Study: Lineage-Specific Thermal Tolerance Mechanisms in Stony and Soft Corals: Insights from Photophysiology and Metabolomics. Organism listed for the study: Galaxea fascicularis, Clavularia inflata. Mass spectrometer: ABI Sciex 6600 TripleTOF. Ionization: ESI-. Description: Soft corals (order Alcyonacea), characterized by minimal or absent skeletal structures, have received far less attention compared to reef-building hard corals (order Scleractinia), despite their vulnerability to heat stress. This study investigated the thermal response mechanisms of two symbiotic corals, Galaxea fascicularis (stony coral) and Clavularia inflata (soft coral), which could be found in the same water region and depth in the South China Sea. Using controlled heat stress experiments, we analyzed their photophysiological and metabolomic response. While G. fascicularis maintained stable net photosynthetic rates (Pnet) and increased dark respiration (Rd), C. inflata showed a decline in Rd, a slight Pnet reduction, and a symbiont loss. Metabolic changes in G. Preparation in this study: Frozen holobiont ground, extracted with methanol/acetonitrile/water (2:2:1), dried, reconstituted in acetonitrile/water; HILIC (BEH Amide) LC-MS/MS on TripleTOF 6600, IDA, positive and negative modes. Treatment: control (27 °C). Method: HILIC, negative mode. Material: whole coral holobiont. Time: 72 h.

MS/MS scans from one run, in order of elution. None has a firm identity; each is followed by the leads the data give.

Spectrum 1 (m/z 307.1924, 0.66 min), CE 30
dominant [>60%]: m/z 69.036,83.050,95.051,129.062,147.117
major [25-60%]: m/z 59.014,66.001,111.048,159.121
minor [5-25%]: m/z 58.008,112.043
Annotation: Ion formula C18H27O4-; adduct and structure open. A better scan would help confirm this. The spectrum may be mixed.

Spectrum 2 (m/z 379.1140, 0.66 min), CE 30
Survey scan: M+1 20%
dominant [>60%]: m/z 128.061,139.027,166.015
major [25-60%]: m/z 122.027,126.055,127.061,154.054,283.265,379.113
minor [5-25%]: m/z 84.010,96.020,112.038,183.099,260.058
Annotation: Low-mass fragments fit 84.010 C3H2NO2-.

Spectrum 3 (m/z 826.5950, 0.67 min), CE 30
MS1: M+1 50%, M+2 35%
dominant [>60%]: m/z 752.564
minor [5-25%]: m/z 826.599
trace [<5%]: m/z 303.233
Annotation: Ion formula C46H85NO9P-; adduct and structure open.
